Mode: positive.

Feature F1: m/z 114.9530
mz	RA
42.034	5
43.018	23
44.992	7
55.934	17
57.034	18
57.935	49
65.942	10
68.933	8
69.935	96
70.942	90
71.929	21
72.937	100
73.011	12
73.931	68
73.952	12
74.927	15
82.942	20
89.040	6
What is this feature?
Likely inorganic or metal-containing ion.

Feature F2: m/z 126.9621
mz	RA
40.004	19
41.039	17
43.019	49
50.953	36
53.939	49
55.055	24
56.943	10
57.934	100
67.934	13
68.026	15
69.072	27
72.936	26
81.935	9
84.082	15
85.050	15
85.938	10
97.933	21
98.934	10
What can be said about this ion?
Unknown.

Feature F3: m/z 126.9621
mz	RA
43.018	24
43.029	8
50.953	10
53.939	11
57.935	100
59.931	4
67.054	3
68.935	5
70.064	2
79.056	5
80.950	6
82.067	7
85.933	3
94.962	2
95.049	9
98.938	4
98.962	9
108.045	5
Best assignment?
Likely inorganic or metal-containing ion.

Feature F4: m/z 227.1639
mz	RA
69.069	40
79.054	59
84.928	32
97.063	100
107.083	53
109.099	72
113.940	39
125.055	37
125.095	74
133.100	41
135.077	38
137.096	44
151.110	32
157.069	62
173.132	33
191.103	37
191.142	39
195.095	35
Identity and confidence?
The ion is C13H23O3+. Much of the strong signal is not assigned to this ion.

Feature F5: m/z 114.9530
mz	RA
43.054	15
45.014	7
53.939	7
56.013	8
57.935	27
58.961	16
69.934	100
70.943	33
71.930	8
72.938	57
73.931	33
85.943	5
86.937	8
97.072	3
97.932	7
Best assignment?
Likely inorganic or metal-containing ion.

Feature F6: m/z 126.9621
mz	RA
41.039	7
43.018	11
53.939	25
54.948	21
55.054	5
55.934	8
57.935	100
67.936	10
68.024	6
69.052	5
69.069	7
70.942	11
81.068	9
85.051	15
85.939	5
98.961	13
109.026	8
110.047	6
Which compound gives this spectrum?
Likely inorganic or metal-containing ion.

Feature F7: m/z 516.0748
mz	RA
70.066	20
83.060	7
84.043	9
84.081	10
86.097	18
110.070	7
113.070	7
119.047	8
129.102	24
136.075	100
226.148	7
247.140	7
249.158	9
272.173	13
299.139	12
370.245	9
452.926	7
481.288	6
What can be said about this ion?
Small ions: 86.097 C5H12N+, 84.081 C5H10N+, 70.066 C4H8N+. Commonly read as 86.097 (leucine or isoleucine immonium), 70.066 (proline immonium), though other structures fit.

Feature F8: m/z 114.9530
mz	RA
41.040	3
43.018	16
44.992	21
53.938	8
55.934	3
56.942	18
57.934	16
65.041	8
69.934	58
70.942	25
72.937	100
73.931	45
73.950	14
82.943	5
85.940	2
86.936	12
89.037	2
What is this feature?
Likely inorganic or metal-containing ion.

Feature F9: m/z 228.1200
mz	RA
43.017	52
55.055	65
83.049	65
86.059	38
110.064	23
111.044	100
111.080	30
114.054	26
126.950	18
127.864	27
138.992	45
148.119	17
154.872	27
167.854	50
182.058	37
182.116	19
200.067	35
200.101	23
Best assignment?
Small ions: 86.059 C4H8NO+, 55.055 C4H7+, 43.017 C2H3O+.

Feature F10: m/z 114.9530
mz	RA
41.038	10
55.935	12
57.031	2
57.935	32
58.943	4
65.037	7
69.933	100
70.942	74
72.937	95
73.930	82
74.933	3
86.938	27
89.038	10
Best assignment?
Likely inorganic or metal-containing ion.

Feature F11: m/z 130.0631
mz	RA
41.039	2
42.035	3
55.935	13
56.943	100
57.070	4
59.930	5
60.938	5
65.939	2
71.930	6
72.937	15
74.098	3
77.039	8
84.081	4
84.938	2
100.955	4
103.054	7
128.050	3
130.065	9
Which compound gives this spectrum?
Small ions: 103.054 C8H7+, 77.039 C6H5+.

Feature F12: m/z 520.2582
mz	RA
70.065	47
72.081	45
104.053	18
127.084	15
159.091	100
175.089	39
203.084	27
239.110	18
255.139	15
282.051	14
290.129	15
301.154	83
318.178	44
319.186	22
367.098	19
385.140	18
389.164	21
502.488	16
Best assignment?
Small ions: 159.091 C10H11N2+, 72.081 C4H10N+, 70.065 C4H8N+. Commonly read as 159.091 (tryptophan immonium), 70.065 (proline immonium), though other structures fit.

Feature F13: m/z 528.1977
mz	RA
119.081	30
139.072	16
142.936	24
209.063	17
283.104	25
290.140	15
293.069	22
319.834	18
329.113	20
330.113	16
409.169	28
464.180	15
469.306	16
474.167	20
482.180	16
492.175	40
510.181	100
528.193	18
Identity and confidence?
Neutral losses: 2 H2O to 492.175, 3 H2O to 474.167, CH2O2 + H2O to 464.180. Small ions: 119.081 C4H11N2O2+.

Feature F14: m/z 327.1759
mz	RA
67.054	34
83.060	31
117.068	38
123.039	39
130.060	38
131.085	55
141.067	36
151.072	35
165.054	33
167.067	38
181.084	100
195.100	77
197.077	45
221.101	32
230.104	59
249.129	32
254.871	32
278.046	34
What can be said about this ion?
Neutral losses: C6H6 to 249.129. Small ions: 131.085 C10H11+, 83.060 C4H7N2+, 67.054 C5H7+.

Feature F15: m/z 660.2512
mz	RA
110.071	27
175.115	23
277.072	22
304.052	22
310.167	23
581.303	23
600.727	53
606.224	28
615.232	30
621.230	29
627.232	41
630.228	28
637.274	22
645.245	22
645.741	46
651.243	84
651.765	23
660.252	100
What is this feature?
Neutral losses: CH3NO to 615.232.

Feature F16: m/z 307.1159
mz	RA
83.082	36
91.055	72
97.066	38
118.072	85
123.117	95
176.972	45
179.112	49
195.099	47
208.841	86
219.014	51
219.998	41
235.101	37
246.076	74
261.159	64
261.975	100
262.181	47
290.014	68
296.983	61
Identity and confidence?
Small ions: 123.117 C9H15+, 97.066 C6H9O+, 91.055 C7H7+. Commonly read as 91.055 (benzyl or tropylium), though other structures fit.

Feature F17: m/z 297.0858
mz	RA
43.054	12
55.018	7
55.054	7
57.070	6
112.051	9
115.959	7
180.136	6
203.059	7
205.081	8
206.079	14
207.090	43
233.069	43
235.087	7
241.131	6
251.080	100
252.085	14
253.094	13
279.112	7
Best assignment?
Neutral losses: CH2O2 to 251.080, CH2O2 + H2O to 233.069. Formula candidates: C16H13N2O4+ (score 0.59, explains 68%). Top candidate: [M+H]+ of C16H12N2O4. If C16H13N2O4+: main product ions: 251.080 C15H11N2O2+, 235.087 C15H11N2O+, 207.090 C14H11N2+, 55.054 C4H7+, 55.018 C3H3O+.

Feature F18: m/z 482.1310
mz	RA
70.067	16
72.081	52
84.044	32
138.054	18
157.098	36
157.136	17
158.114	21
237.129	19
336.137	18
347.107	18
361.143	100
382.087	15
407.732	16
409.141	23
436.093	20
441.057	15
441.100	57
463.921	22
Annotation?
Small ions: 84.044 C4H6NO+, 72.081 C4H10N+. Commonly read as 84.044 (glutamate or glutamine fragment), though other structures fit.

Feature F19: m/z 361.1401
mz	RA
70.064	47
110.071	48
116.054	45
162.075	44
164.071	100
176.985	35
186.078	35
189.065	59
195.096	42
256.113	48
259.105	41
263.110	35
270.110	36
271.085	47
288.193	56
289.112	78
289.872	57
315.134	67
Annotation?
Neutral losses: CH2O2 to 315.134. Small ions: 70.064 C4H8N+. Commonly read as 70.064 (proline immonium), though other structures fit.

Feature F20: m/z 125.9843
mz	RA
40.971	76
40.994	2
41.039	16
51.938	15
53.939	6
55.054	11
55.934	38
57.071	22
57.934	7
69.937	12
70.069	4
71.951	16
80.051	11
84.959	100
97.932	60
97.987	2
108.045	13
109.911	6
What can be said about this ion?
Likely inorganic or metal-containing ion.

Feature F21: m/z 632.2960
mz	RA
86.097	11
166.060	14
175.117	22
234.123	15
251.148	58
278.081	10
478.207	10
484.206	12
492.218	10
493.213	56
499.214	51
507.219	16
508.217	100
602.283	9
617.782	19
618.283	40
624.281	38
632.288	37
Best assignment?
Small ions: 86.097 C5H12N+.

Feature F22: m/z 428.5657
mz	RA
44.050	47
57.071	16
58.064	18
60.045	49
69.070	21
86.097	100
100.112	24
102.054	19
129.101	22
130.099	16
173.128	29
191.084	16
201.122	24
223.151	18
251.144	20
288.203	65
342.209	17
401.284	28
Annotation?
Small ions: 102.054 C4H8NO2+, 100.112 C6H14N+, 86.097 C5H12N+, 69.070 C5H9+, 60.045 C2H6NO+, 58.064 C3H8N+, 44.050 C2H6N+. Commonly read as 86.097 (leucine or isoleucine immonium), though other structures fit.

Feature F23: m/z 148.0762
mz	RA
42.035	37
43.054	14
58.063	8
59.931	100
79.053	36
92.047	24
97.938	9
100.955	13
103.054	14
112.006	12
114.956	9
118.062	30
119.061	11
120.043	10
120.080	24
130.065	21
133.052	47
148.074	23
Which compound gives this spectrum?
Likely formula C9H9NO ([M+H]+, ion C9H10NO+).

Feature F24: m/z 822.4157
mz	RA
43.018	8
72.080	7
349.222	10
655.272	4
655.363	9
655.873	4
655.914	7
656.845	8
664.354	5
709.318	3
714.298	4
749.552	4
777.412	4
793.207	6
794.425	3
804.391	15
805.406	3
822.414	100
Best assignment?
Small ions: 72.080 C4H10N+, 43.018 C2H3O+.

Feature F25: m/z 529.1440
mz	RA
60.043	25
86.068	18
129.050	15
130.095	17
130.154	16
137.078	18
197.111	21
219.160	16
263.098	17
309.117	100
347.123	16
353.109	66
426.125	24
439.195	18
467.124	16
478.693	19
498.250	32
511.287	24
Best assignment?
Neutral losses: C6H8O6 to 353.109. Small ions: 60.043 C2H6NO+.

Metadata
Organism: Homo sapiens
Acquired on: 6545 Q-TOF LC/MS
Project: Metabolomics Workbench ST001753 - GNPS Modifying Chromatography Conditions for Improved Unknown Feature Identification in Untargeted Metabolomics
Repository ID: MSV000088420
